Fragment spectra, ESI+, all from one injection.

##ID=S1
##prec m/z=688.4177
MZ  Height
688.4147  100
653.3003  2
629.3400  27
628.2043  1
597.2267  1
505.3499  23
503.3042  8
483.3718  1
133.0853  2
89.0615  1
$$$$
A weak lead: PC 25:1;O2, C33H64NO10P, [M+Na]+. Eluted at 1.3 min.
Fragment ions: 133.0853 = C6H13O3+ | 629.3400 = C30H55NaO10P+ (C3H9N lost) | 688.4147 = precursor

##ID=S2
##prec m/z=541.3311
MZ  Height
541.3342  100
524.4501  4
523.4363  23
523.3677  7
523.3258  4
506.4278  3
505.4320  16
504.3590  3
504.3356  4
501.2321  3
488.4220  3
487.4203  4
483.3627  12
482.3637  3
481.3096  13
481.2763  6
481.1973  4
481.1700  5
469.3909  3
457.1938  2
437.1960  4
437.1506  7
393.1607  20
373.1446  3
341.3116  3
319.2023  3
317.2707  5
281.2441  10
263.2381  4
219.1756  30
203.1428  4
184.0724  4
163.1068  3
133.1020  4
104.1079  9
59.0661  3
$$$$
Precursor loses C2H4O2 to 481.3096. Fragments with one fitting formula: 163.1068 C6H15N2O3+, 133.1020 C10H13+, 104.1079 C5H14NO+. Eluted at 1.8 min.

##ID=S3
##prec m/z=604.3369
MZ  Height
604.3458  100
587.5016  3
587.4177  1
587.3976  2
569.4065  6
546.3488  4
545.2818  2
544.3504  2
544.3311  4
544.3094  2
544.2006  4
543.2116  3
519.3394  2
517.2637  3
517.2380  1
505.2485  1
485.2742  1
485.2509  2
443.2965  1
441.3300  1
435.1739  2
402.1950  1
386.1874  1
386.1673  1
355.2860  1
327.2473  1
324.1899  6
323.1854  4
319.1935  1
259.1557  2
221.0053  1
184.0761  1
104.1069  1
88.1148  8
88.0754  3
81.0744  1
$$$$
Fragments with one fitting formula: 104.1069 C5H14NO+, 88.0754 C4H10NO+. Eluted at 1.8 min.

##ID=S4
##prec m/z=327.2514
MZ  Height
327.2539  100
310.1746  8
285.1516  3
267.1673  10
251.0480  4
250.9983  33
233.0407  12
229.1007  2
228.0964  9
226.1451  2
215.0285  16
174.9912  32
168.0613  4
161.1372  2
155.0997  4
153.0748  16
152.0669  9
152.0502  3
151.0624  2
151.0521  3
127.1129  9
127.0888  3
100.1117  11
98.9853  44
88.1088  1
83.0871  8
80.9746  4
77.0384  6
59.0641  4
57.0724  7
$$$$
Fragments with one fitting formula: 100.1117 C6H14N+, 77.0384 C6H5+. Eluted at 2.0 min.

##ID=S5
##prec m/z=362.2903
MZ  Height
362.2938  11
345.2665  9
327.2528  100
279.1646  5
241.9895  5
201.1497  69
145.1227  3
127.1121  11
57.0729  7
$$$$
Ion C19H40NO5+, likely [M+NH4]+ of C19H36O5; structure open. Likely class: Glycerolipids. Eluted at 2.0 min.
Fragment ions: 127.1121 = C8H15O+ | 201.1497 = C11H21O3+ | 327.2528 = C19H35O4+ (H2O + NH3 lost) | 362.2938 = precursor

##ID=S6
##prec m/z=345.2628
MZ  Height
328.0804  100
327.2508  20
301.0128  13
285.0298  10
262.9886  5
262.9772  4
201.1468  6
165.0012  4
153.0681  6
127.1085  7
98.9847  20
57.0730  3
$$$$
Ion formula C19H37O5+; adduct and structure open. This ion alone may not settle the call. Much of the strong signal is not assigned to this ion. Eluted at 2.0 min.

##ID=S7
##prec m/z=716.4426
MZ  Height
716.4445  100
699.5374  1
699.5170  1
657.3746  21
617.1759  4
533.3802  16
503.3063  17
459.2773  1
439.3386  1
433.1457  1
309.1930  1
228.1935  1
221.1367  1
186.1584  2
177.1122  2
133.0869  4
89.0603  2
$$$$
Fragments with one fitting formula: 133.0869 C6H13O3+, 89.0603 C4H9O2+. Eluted at 2.0 min.

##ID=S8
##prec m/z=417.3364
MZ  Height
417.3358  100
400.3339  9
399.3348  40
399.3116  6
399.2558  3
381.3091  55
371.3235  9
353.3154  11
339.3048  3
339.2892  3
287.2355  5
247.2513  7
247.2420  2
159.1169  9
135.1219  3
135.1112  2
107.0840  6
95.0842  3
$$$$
Best ion formula, uncertain: C27H45O3+. Eluted at 2.1 min.

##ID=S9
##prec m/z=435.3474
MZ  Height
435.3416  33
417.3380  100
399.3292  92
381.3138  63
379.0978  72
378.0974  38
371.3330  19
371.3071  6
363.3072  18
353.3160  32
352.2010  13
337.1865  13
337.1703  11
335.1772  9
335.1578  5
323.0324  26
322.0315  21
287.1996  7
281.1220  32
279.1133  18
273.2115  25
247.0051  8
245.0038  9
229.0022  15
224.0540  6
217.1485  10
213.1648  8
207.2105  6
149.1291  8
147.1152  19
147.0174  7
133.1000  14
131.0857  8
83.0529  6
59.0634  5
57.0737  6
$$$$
Ion C27H47O4+, likely [M+H]+ of C27H46O4; structure open. Eluted at 2.1 min.

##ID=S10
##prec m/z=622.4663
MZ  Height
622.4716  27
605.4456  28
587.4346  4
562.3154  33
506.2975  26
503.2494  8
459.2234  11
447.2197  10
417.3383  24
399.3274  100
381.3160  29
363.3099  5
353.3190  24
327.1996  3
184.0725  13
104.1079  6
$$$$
Best ion formula, uncertain: C36H64NO7+. Eluted at 2.3 min.
Fragment ions: 104.1079 = C5H14NO+ | 184.0725 = C9H12O4+• | 353.3190 = C26H41+ | 363.3099 = C20H43O5+ | 399.3274 = C27H43O2+ | 417.3383 = C27H45O3+ | 605.4456 = C36H61O7+ (NH3 lost) | 622.4716 = precursor

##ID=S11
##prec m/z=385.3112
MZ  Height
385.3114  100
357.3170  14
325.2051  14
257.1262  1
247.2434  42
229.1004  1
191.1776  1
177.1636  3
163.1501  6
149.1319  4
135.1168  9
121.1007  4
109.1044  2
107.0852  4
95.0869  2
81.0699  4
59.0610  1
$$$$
Precursor loses CO to 357.3170. Fragments with one fitting formula: 149.1319 C11H17+, 135.1168 C10H15+, 121.1007 C9H13+, 107.0852 C8H11+, 81.0699 C6H9+. Eluted at 2.4 min.

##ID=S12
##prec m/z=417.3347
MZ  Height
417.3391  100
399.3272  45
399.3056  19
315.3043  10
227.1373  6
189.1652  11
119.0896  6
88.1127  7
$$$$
Best ion formula, uncertain: C27H45O3+. Eluted at 2.6 min.
Fragment ions: 315.3043 = C23H39+ | 399.3272 = C27H43O2+ (H2O lost) | 417.3391 = precursor

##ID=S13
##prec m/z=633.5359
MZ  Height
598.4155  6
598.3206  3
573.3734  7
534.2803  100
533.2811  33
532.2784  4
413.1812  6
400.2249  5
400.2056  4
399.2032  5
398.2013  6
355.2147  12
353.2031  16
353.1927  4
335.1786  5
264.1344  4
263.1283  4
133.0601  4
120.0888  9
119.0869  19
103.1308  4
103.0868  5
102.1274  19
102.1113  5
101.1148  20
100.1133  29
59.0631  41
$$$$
Fragments with one fitting formula: 103.0868 C4H11N2O+, 102.1274 C6H16N+. Eluted at 2.8 min.

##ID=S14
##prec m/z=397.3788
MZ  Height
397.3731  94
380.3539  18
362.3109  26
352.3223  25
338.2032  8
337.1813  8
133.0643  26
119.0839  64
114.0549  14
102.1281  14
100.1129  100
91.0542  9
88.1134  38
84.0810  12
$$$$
Best ion formula, uncertain: C24H49N2O2+. Eluted at 3.1 min.
Fragment ions: 84.0810 = C5H10N+ | 91.0542 = C7H7+ | 100.1129 = C6H14N+ | 102.1281 = C6H16N+ | 114.0549 = C5H8NO2+ | 133.0643 = C9H9O+ | 352.3223 = C22H42NO2+ (C2H7N lost) | 380.3539 = C24H46NO2+ (NH3 lost)

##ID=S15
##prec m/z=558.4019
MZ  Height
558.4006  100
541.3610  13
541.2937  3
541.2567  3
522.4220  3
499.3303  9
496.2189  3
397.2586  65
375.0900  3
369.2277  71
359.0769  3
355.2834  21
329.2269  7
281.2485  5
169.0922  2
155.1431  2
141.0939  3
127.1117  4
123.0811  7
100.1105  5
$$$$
Precursor loses C3H9N to 499.3303. Fragments with one fitting formula: 123.0811 C8H11O+. Formula candidates: C30H56NO8+, score 0.23. Eluted at 3.1 min.

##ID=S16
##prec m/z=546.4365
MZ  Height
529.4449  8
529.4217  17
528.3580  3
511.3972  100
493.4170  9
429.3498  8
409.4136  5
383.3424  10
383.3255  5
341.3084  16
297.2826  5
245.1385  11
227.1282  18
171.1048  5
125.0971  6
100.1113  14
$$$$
Fragments with one fitting formula: 125.0971 C8H13O+, 100.1113 C6H14N+. Eluted at 3.3 min.

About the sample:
Source: Homo sapiens
Method: reversed-phase LC-MS, positive mode, QTOF
Clinical group: healthy control
Treatment: peak exercise
Material: plasma
Project: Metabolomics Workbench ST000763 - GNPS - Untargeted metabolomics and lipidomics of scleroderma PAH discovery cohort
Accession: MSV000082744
